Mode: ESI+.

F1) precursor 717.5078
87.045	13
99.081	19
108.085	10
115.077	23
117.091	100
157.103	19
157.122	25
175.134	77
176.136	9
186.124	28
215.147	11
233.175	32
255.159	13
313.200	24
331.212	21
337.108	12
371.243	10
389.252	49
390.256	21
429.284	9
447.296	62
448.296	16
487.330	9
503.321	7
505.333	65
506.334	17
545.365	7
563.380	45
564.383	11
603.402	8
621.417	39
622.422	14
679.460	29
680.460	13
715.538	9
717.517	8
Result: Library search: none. Candidate ion formulas, none certain: C46H69O6+, score 0.17. Small ions: 87.045 C4H7O2+. It comes off at 553 s.

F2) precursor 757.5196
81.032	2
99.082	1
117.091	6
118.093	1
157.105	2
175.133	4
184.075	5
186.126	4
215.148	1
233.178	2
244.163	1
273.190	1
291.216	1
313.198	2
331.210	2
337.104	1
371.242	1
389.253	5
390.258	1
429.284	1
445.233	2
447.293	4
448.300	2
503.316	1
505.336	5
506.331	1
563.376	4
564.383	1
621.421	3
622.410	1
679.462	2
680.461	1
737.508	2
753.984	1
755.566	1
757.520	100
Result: Ion formula probably C42H75N2NaO6P+. This ion alone may not settle the call. It comes off at 563 s.
Assigned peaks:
757.520 precursor
447.293 C20H45N2NaO5P+
186.126 C11H17NNa+
175.133 C9H19O3+
117.091 C6H13O2+
99.082 C6H11O+
81.032 C3H6NaO+

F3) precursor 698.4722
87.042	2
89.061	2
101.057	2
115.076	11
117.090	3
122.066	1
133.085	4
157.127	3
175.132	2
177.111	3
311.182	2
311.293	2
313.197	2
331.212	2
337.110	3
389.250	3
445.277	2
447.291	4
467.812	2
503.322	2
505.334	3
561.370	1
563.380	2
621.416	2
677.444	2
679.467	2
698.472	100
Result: Ion C38H69NO8P+, likely [M+H]+ of C38H68NO8P; structure open. A better scan would help confirm this. It comes off at 550 s.
Assigned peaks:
698.472 precursor
505.334 C26H50O7P+
311.293 C20H39O2+
311.182 C24H23+
175.132 C9H19O3+
117.090 C6H13O2+
115.076 C6H11O2+
87.042 C4H7O2+

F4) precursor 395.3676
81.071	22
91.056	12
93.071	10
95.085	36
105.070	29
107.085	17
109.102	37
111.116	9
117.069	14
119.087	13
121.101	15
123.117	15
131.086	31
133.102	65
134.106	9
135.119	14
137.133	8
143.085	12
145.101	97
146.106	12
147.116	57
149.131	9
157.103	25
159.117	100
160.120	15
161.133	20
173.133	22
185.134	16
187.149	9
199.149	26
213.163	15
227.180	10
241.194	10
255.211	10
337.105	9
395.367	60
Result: Ion formula probably C29H47+. Likely class: Steroids and steroid derivatives. It comes off at 557 s.
Assigned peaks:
395.367 precursor
255.211 C19H27+
241.194 C18H25+
227.180 C17H23+
213.163 C16H21+
199.149 C15H19+
187.149 C14H19+
185.134 C14H17+
173.133 C13H17+
161.133 C12H17+
159.117 C12H15+
157.103 C12H13+
147.116 C11H15+
145.101 C11H13+
143.085 C11H11+
137.133 C10H17+
135.119 C10H15+
133.102 C10H13+
131.086 C10H11+
123.117 C9H15+
121.101 C9H13+
119.087 C9H11+
117.069 C9H9+
111.116 C8H15+
109.102 C8H13+
107.085 C8H11+
105.070 C8H9+
95.085 C7H11+
93.071 C7H9+
91.056 C7H7+
81.071 C6H9+
Ranked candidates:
0.19 Ikshusterol, CCC(CCC(C)C1CCC2C3C(O)C=C4CC(O)CCC4(C)C3CCC12C)C(C)C as [M+H-2H2O]+
0.04 Stigmast-4-ene-3,6-diol, CCC(CCC(C)C1CCC2C3CC(O)C4=CC(O)CCC4(C)C3CCC12C)C(C)C as [M+H-2H2O]+
0.04 CCC(CCC(C)C1CCC2C3C=CC4=CC=CCC4(C)C3CCC12C)C(C)C as [M+H]+
0.73 none of these

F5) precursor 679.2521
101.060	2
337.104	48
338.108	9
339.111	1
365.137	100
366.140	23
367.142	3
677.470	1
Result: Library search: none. Candidate ion formulas, none certain: C40H39O10+, score 0.11. It comes off at 561 s.

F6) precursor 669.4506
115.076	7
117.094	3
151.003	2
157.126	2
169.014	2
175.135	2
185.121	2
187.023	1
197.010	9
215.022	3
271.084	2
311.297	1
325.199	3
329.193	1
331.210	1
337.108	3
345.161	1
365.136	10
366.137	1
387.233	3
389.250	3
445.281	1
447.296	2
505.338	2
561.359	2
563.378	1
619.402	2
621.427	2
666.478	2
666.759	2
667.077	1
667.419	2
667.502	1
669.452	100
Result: Ion formula probably C35H67NaO8P+. This ion alone may not settle the call. It comes off at 538 s.

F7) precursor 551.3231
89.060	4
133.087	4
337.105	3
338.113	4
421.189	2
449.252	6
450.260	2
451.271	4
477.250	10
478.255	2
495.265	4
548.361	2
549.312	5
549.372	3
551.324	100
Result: Ion formula probably C33H44FN2O4+. A better scan would help confirm this. It comes off at 508 s.
Assigned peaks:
551.324 precursor
495.265 C29H36FN2O4+ (loss of C4H8)
477.250 C30H34FO4+ (loss of C3H10N2)
449.252 C29H34FO3+
421.189 C25H26FN2O3+
Ranked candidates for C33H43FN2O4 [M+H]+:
0.27 Cc1nc2c(cc(C3CCC(C)(C)CC3)n2C)c(-c2cc(F)c3c(c2C)CCCO3)c1C(OC(C)(C)C)C(=O)O
0.73 none of these

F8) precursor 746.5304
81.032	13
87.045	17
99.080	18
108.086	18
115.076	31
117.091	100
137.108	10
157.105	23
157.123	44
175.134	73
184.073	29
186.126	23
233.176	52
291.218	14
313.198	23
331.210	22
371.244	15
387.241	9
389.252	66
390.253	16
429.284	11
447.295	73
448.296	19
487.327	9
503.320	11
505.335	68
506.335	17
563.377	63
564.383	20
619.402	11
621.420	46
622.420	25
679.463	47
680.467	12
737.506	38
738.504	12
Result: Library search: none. Candidate ion formulas, none certain: C40H77NO9P+, score 0.24. Small ions: 87.045 C4H7O2+. It comes off at 565 s.

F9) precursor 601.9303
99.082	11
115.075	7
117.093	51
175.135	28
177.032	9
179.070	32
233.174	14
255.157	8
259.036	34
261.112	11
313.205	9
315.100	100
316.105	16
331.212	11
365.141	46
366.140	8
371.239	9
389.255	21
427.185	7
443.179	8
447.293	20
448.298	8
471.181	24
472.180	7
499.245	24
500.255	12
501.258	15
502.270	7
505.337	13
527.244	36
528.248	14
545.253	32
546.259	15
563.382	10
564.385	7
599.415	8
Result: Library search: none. No confident formula. Small ions: 117.093 C6H13O2+. It comes off at 504 s.

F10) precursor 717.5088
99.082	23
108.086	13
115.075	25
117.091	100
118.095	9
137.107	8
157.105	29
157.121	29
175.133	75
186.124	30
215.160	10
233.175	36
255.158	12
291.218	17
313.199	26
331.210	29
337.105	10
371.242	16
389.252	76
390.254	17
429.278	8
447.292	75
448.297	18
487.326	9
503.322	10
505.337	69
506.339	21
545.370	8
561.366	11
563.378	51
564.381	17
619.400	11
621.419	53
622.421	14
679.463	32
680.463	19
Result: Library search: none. Candidate ion formulas, none certain: C46H69O6+, score 0.19. It comes off at 554 s.

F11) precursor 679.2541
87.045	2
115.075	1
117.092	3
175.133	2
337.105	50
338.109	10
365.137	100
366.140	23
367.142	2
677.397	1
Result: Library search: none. Candidate ion formulas, none certain: C40H39O10+, score 0.13. It comes off at 539 s.

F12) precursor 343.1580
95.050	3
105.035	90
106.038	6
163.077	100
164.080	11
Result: Tentatively Di(propylene glycol) dibenzoate, CC(COCC(C)OC(=O)c1ccccc1)OC(=O)c1ccccc1 (C20H22O5, [M+H]+). Likely class: Benzene and substituted derivatives. It comes off at 498 s.
Assigned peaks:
163.077 C10H11O2+
105.035 C7H5O+
Ranked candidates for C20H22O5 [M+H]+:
0.61 Di(propylene glycol) dibenzoate, CC(COCC(C)OC(=O)c1ccccc1)OC(=O)c1ccccc1
0.11 2-(2-benzoyloxypropoxy)propyl benzoate, CC(COC(=O)c1ccccc1)OCC(C)OC(=O)c1ccccc1
0.10 3-(3-benzoyloxypropoxy)propyl benzoate, O=C(OCCCOCCCOC(=O)c1ccccc1)c1ccccc1
0.09 2-(1-benzoyloxypropan-2-yloxy)propyl benzoate, CC(COC(=O)c1ccccc1)OC(C)COC(=O)c1ccccc1
0.09 none of these

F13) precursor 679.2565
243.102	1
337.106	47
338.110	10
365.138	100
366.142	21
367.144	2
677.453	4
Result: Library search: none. Candidate ion formulas, none certain: C33H43O15+, score 0.24. It comes off at 524 s.

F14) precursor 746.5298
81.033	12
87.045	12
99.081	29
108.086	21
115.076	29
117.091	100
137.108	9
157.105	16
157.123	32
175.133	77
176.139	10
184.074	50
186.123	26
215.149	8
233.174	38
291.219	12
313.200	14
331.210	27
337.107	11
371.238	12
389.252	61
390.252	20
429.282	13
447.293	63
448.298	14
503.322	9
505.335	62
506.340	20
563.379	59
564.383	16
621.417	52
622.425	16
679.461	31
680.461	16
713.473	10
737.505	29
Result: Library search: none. No confident formula. Small ions: 137.108 C8H13N2+, 87.045 C4H7O2+. It comes off at 564 s.

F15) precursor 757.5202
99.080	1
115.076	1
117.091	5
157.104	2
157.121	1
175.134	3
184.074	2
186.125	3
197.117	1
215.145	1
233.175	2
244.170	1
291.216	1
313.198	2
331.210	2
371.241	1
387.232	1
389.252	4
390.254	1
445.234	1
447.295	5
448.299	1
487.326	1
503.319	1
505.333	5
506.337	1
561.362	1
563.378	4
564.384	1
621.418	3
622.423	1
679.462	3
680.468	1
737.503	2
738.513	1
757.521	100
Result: Ion formula probably C42H75N2NaO6P+. This ion alone may not settle the call. It comes off at 565 s.
Assigned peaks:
757.521 precursor
503.319 C23H49N2NaO6P+
215.145 C15H19O+
186.125 C11H17NNa+
157.121 C9H17O2+
117.091 C6H13O2+
115.076 C6H11O2+
99.080 C6H11O+

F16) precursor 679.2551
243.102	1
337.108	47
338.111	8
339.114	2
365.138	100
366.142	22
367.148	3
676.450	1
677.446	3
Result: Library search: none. Candidate ion formulas, none certain: C40H39O10+, score 0.12. It comes off at 526 s.

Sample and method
Organism: Homo sapiens
Acquired on: maXis
Preparation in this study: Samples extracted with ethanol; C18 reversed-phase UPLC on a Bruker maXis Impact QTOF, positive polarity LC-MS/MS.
Clinical group: healthy late preterm infant
Method: C18 RP-UPLC maXis Impact positive mode
Material: oral cavity swab
MassIVE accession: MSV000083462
